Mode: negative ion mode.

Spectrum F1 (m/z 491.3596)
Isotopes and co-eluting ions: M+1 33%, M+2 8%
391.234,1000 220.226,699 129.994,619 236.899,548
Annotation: Tentative composition C26H51O8-. This scan alone may not settle the call. Much of the strong signal is not assigned to this ion. It comes off at 11.5 min. Collision energy 30.

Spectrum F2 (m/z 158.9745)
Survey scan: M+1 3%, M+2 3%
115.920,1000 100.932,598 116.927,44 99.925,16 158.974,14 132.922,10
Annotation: Likely inorganic or metal-containing ion. (p = 0.80). It comes off at 11.5 min. Collision energy 30.

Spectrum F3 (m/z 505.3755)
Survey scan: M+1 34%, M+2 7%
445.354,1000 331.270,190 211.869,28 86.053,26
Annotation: Tentative composition C27H53O8-. (p = 0.90). It comes off at 11.5 min. Collision energy 30.
Peak formulas, by exact mass: m/z 445.354 C25H49O6-

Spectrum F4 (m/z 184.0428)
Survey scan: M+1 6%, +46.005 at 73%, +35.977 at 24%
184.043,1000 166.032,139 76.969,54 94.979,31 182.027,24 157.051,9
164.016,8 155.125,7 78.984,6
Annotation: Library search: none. No confident formula. Precursor loses H2O to 166.032. It comes off at 11.5 min. Collision energy 30.

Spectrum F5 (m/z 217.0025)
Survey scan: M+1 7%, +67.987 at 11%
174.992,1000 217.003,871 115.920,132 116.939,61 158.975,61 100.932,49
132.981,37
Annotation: Likely inorganic or metal-containing ion. This scan alone may not settle the call. (p = 0.78). It comes off at 11.5 min. Collision energy 30.

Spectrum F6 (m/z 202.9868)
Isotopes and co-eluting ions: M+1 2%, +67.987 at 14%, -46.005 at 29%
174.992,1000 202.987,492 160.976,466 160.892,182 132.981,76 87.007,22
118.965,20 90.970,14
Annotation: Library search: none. Formula candidates: C5H4N2O5P- (79% of fragment height). Assuming C5H4N2O5P-: fragment formulas: 174.992 C4H4N2O4P-, 160.976 C3H2N2O4P-, 132.981 C2H2N2O3P-. Precursor loses CO to 174.992, C2H2O to 160.976. It comes off at 11.5 min. Collision energy 30.

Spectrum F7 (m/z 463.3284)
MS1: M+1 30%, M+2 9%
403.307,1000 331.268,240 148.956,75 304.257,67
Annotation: Ion formula C24H47O8-; adduct and structure open. This scan alone may not settle the call. (p = 0.93). It comes off at 11.5 min. Collision energy 30.
Peak formulas, by exact mass: m/z 403.307 C22H43O6-
Chance of each structure for C22H44O6 [M+CH3COO]-: 0.18 2-hexadecoxy-6-(hydroxymethyl)oxane-3,4,5-triol, CCCCCCCCCCCCCCCCOC1OC(CO)C(O)C(O)C1O; 0.82 something else

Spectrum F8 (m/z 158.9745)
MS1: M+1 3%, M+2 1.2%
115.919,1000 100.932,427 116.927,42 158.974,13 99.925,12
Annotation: Likely inorganic or metal-containing ion. (p = 0.80). It comes off at 11.5 min. Collision energy 30.

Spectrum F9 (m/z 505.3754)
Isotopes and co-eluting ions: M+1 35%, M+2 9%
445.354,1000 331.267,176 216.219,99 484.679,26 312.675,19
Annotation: Ion formula C27H53O8-; adduct and structure open. This scan alone may not settle the call. (p = 0.91). It comes off at 11.6 min. Collision energy 30.
Peak formulas, by exact mass: m/z 445.354 C25H49O6-

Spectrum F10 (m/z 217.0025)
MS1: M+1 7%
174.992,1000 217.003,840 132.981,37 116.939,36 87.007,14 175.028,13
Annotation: Likely inorganic or metal-containing ion. This scan alone may not settle the call. (p = 0.78). It comes off at 11.6 min. Collision energy 30.

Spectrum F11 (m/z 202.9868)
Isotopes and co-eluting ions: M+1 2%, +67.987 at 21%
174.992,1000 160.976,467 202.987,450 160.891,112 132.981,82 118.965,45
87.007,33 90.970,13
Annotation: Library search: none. Formula candidates: C5H4N2O5P- (82% of fragment height). If right, neutral C5H5N2O5P, [M-H]-. Assuming C5H4N2O5P-: fragments: 174.992 C4H4N2O4P-, 160.976 C3H2N2O4P-, 132.981 C2H2N2O3P-. Precursor loses CO to 174.992, C2H2O to 160.976. It comes off at 11.6 min. Collision energy 30.

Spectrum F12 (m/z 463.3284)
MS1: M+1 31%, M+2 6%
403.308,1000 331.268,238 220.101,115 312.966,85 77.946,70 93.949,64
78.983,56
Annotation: Tentative composition C24H47O8-. Class: Fatty Acyls. (p = 0.78). It comes off at 11.6 min. Collision energy 30.
Peak formulas, by exact mass: m/z 403.308 C22H43O6-
Chance of each structure for C22H44O6 [M+CH3COO]-: 0.16 2-hexadecoxy-6-(hydroxymethyl)oxane-3,4,5-triol, CCCCCCCCCCCCCCCCOC1OC(CO)C(O)C(O)C1O; 0.84 something else

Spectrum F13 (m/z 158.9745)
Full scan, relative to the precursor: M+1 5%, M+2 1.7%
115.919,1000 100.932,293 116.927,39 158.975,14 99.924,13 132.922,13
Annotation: Likely inorganic or metal-containing ion. (p = 0.80). It comes off at 11.6 min. Collision energy 30.

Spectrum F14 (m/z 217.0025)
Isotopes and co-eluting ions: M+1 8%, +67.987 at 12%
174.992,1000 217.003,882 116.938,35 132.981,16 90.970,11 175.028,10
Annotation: Likely inorganic or metal-containing ion. This scan alone may not settle the call. (p = 0.78). It comes off at 11.6 min. Collision energy 30.

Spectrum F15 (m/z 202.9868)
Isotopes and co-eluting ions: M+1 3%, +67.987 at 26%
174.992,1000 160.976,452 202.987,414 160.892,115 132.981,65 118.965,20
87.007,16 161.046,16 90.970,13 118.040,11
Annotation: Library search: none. Formula candidates: C5H4N2O5P- (76% of fragment height). If right, neutral C5H5N2O5P, [M-H]-. Assuming C5H4N2O5P-: assigned ions: 174.992 C4H4N2O4P-, 160.976 C3H2N2O4P-, 132.981 C2H2N2O3P-. Precursor loses CO to 174.992, C2H2O to 160.976. It comes off at 11.6 min. Collision energy 30.

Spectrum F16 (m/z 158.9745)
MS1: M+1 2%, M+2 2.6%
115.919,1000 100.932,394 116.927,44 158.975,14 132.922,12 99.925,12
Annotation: Likely inorganic or metal-containing ion. (p = 0.80). It comes off at 11.6 min. Collision energy 30.

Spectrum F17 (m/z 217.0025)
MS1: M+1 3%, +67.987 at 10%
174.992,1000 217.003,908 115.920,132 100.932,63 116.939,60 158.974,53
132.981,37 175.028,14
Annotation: Likely inorganic or metal-containing ion. This scan alone may not settle the call. (p = 0.78). It comes off at 11.7 min. Collision energy 30.

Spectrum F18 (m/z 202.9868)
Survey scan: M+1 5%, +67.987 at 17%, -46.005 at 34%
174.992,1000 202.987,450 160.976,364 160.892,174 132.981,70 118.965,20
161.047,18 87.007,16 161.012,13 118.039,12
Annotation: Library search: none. Formula candidates: C5H4N2O5P- (67% of fragment height). Assuming C5H4N2O5P-: peaks explained: 174.992 C4H4N2O4P-, 160.976 C3H2N2O4P-, 132.981 C2H2N2O3P-. Precursor loses CO to 174.992, C2H2O to 160.976. It comes off at 11.7 min. Collision energy 30.

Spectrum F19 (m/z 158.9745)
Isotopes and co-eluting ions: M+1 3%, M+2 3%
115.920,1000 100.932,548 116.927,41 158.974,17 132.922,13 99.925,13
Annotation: Likely inorganic or metal-containing ion. (p = 0.80). It comes off at 11.7 min. Collision energy 30.

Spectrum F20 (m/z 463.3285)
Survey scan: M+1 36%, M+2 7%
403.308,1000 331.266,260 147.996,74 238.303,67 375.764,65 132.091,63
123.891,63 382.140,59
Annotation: Tentative composition C24H47O8-. It comes off at 11.7 min. Collision energy 30.

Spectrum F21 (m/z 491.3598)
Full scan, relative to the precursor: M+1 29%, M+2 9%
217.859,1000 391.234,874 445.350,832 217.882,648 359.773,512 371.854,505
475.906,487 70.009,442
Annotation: Tentative composition C26H51O8-. This scan alone may not settle the call. Much of the strong signal is not assigned to this ion. It comes off at 11.7 min. Collision energy 30.

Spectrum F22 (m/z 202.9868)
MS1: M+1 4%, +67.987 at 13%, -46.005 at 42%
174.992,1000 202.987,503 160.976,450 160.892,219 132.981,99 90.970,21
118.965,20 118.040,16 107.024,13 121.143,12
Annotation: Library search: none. Formula candidates: C5H4N2O5P- (71% of fragment height). Assuming C5H4N2O5P-: peaks explained: 174.992 C4H4N2O4P-, 160.976 C3H2N2O4P-, 132.981 C2H2N2O3P-. Precursor loses CO to 174.992, C2H2O to 160.976. It comes off at 11.7 min. Collision energy 30.

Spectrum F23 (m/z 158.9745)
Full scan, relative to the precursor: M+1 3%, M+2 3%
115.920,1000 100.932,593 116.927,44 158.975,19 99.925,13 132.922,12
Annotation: Likely inorganic or metal-containing ion. (p = 0.80). It comes off at 11.7 min. Collision energy 30.

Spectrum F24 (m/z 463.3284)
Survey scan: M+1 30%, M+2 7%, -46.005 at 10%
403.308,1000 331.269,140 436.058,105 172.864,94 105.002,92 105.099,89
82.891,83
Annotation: Tentative composition C24H47O8-. This scan alone may not settle the call. (p = 0.90). It comes off at 11.7 min. Collision energy 30.
Peak formulas, by exact mass: m/z 403.308 C22H43O6-

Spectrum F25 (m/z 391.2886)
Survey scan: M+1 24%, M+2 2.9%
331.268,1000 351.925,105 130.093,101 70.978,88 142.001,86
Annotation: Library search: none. Formula candidates: C21H43O4S- (45% of fragment height). Precursor loses C2H4O2 to 331.268. It comes off at 11.8 min. Collision energy 30.

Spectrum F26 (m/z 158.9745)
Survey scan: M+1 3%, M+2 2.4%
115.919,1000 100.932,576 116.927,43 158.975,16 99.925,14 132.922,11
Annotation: Likely inorganic or metal-containing ion. (p = 0.80). It comes off at 11.8 min. Collision energy 30.

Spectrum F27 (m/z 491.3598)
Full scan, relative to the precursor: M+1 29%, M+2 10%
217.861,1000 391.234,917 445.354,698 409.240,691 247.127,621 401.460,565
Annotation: Tentative composition C26H51O8-. Much of the strong signal is not assigned to this ion. It comes off at 11.8 min. Collision energy 30.

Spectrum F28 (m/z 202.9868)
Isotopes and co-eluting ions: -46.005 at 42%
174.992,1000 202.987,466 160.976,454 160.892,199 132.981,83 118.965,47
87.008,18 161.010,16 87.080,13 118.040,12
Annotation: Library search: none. Formula candidates: C6H4ClN2O4- (70% of fragment height). Precursor loses CO to 174.992, C2H2O to 160.976. It comes off at 11.8 min. Collision energy 30.

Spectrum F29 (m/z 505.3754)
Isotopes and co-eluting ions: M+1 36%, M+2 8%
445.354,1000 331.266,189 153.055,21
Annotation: Tentative composition C27H53O8-. (p = 0.90). It comes off at 11.8 min. Collision energy 30.
Peak formulas, by exact mass: m/z 445.354 C25H49O6-

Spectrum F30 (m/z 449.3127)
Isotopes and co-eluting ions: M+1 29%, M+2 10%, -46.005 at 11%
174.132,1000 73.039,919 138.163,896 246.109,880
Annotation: Tentative composition C23H45O8-. This scan alone may not settle the call. Much of the strong signal is not assigned to this ion. It comes off at 11.8 min. Collision energy 30.

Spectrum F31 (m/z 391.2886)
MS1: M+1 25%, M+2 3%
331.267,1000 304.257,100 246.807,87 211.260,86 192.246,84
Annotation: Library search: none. Formula candidates: C21H43O4S- (46% of fragment height). Precursor loses C2H4O2 to 331.267. It comes off at 11.8 min. Collision energy 30.

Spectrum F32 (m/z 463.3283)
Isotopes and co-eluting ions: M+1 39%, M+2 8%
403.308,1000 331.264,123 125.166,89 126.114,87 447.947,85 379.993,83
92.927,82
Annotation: Ion formula C24H47O8-; adduct and structure open. This scan alone may not settle the call. It comes off at 11.8 min. Collision energy 30.

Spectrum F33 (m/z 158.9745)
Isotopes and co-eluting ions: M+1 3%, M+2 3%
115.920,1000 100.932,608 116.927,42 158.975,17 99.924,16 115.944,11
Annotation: Likely inorganic or metal-containing ion. (p = 0.80). It comes off at 11.8 min. Collision energy 30.

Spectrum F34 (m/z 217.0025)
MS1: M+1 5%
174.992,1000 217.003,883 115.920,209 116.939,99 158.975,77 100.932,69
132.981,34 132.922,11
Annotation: Likely inorganic or metal-containing ion. (p = 0.80). It comes off at 11.8 min. Collision energy 30.

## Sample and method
Species: Homo sapiens
Mass spectrometer: Thermo Q Exactive HF hybrid Orbitrap
Preparation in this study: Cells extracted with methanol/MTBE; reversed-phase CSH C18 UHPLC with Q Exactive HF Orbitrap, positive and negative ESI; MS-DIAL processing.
Material: iPSC-derived cardiomyocytes
Genotype: HADHA knockout
Time: 6 days
Mass range: lowmz
Treatment: fatty acid supplementation
Method: reversed phase C18, negative mode
Project: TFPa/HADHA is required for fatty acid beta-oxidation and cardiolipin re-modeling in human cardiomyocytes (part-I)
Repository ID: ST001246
